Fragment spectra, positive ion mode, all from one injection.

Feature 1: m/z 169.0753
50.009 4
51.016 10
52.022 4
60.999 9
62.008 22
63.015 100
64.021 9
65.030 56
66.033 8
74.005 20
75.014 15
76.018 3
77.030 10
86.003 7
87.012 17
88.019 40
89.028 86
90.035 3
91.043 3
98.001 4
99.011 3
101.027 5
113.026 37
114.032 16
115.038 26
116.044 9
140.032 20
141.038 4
The ion is C11H9N2+. A better scan would help confirm this. Some main peaks are unassigned, so the spectrum may be mixed. It comes off at 1.0 min.

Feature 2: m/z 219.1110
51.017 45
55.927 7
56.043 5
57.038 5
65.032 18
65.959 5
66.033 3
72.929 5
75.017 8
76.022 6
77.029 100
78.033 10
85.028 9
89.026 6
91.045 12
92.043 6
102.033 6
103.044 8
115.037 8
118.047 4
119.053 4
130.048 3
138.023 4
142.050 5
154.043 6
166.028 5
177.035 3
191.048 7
Ion formula probably C10H16N2NaO2+. Another ion of the same compound would help confirm this. Some main peaks are unassigned, so the spectrum may be mixed. It comes off at 1.1 min.

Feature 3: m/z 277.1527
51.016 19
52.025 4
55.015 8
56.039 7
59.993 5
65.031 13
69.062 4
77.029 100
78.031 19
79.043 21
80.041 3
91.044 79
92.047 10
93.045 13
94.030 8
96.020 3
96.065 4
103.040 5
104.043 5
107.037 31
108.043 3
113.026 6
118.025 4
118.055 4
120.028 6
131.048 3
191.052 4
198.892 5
The ion is C15H21N2O3+. A better scan would help confirm this. Some main peaks are unassigned, so the spectrum may be mixed. It comes off at 1.1 min.

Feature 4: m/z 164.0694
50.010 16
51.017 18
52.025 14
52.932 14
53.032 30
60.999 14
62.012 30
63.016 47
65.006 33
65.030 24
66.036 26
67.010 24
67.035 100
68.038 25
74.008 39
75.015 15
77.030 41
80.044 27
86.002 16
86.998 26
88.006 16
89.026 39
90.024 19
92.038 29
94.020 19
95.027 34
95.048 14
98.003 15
Ion formula probably C9H10NO2+. A better scan would help confirm this. Some main peaks are unassigned, so the spectrum may be mixed. It comes off at 1.1 min.

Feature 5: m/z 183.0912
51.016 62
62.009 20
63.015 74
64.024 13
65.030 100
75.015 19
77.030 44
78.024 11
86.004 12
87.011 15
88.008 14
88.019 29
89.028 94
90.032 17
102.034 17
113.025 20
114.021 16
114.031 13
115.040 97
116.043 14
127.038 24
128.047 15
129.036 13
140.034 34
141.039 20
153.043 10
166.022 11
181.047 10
Ion formula probably C12H11N2+. A better scan would help confirm this. Some main peaks are unassigned, so the spectrum may be mixed. It comes off at 1.1 min.

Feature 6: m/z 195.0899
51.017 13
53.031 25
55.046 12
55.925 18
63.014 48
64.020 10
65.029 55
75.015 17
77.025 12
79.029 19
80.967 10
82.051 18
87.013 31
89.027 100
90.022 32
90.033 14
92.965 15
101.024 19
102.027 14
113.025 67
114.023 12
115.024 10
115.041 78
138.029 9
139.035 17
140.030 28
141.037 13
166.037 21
The ion is C13H11N2+. A better scan would help confirm this. Some main peaks are unassigned, so the spectrum may be mixed. It comes off at 1.1 min.

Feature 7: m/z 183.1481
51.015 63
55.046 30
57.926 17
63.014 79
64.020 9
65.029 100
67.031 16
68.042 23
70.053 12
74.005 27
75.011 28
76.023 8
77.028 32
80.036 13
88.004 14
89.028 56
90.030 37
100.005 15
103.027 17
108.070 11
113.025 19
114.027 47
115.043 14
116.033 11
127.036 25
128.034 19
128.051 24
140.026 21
Ion formula probably C10H19N2O+. A better scan would help confirm this. Some main peaks are unassigned, so the spectrum may be mixed. It comes off at 1.2 min.

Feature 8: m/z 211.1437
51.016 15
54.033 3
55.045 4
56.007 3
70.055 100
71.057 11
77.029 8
Ion formula probably C11H19N2O2+. A better scan would help confirm this. Some main peaks are unassigned, so the spectrum may be mixed. It comes off at 1.2 min.

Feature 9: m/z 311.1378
53.036 9
56.942 4
57.020 21
58.027 9 C2H4NO+
58.064 5 C3H8N+
65.039 22 C5H5+
67.056 5 C5H7+
68.015 9
77.038 100 C6H5+
78.041 15
79.020 6
79.054 14 C6H7+
85.025 5
85.038 16 C3H5N2O+
91.054 68 C7H7+
92.058 14
95.953 4
96.032 6
96.051 10
103.053 36 C8H7+
104.055 4
107.048 54 C7H7O+
114.041 7
115.048 5 C4H7N2O2+ loss of C14H12O
120.076 7
121.077 7 C7H9N2+ loss of C11H10O3
129.046 5
130.061 11
[M+H]+ of C18H18N2O3; a weak lead is cyclo(L-Tyr-Phe), O=C1NC(Cc2ccc(O)cc2)C(=O)NC1Cc1ccccc1 or something close to it. Class: Carboxylic acids and derivatives. Confidence 0.51. It comes off at 1.2 min.
Candidates for C18H18N2O3 [M+H]+, with the chance of each: cyclo(L-Tyr-Phe), O=C1NC(Cc2ccc(O)cc2)C(=O)NC1Cc1ccccc1, p=33% | other, p=67%

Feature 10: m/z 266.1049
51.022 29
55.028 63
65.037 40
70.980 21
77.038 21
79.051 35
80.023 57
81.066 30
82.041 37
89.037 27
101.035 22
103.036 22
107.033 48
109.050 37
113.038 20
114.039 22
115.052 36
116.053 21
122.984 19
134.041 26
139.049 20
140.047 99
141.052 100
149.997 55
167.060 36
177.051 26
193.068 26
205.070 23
By mass alone: 55.028 C2H3N2+. It comes off at 1.2 min.

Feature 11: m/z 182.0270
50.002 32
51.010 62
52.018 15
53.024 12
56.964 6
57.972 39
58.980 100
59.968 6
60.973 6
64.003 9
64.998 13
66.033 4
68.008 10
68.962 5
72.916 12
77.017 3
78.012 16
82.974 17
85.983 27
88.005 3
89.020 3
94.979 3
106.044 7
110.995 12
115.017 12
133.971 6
Ion formula probably C8H8NO2S+. A better scan would help confirm this. Some main peaks are unassigned, so the spectrum may be mixed. It comes off at 1.2 min.

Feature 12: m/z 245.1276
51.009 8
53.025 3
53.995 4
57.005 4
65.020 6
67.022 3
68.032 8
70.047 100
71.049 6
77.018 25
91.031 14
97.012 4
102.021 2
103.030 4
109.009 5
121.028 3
Ion formula probably C14H17N2O2+. A better scan would help confirm this. Some main peaks are unassigned, so the spectrum may be mixed. It comes off at 1.3 min.

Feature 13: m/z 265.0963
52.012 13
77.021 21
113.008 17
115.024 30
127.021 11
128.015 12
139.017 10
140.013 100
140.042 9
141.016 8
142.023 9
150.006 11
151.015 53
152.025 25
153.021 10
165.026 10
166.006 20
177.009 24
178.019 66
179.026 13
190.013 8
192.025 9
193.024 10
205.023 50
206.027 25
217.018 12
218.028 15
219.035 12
The ion is C16H13N2O2+. A better scan would help confirm this. Some main peaks are unassigned, so the spectrum may be mixed. It comes off at 1.3 min.

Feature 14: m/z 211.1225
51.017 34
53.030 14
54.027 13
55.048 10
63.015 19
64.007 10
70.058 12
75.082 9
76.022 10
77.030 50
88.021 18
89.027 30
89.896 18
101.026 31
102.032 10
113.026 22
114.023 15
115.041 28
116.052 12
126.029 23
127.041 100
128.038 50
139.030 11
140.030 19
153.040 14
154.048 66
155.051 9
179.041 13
Ion formula probably C14H15N2+. A better scan would help confirm this. Some main peaks are unassigned, so the spectrum may be mixed. It comes off at 1.3 min.

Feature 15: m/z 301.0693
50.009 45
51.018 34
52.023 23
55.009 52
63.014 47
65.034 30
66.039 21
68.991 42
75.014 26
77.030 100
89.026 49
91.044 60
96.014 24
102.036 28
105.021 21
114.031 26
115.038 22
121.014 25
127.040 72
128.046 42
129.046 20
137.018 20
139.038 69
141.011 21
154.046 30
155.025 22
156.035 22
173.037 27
Ion formula probably C16H13O6+. Some main peaks are unassigned, so the spectrum may be mixed. It comes off at 1.4 min.

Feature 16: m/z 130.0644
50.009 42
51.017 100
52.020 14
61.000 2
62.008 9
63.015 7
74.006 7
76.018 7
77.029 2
Ion formula probably C9H8N+. Some main peaks are unassigned, so the spectrum may be mixed. It comes off at 1.4 min.

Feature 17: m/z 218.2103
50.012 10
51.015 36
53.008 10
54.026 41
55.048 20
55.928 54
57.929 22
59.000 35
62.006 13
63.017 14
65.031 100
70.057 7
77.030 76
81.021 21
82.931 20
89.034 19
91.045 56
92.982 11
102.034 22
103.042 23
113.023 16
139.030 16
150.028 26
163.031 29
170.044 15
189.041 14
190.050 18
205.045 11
Ion formula probably C12H28NO2+. A better scan would help confirm this. Some main peaks are unassigned, so the spectrum may be mixed. It comes off at 1.4 min.

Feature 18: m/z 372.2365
51.022 20 C4H3+
53.038 31 C4H5+
55.055 59 C4H7+
57.068 23
65.039 45 C5H5+
67.053 44 C5H7+
69.031 18
69.069 77 C5H9+
77.037 76 C6H5+
79.054 100 C6H7+
81.069 24 C6H9+
91.053 20 C7H7+
93.068 86
102.042 19
103.053 27 C8H7+
105.029 21
105.069 53 C8H9+
115.048 42
120.043 89 C7H6NO+
121.050 65 C4H9O4+
121.099 55 C9H13+
123.067 19
130.061 42
162.076 29 C6H12NO4+
164.091 93 C6H14NO4+
197.072 17
202.083 19
227.067 17
Ion formula probably C19H34NO6+. Confidence 0.51. It comes off at 1.4 min.

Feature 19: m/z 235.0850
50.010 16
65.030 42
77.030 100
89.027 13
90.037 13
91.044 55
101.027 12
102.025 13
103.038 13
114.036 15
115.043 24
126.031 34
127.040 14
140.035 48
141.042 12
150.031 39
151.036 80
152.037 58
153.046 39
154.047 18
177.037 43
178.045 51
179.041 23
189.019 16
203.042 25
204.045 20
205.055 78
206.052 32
Ion formula probably C15H11N2O+. A better scan would help confirm this. Some main peaks are unassigned, so the spectrum may be mixed. It comes off at 1.4 min.

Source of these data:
Source: Antarctic bacteria
Acquired on: Agilent QTOF
Study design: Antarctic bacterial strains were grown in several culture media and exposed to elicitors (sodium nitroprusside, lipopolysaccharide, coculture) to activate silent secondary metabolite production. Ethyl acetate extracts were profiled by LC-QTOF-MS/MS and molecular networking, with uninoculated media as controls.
Medium: ISP2
Project: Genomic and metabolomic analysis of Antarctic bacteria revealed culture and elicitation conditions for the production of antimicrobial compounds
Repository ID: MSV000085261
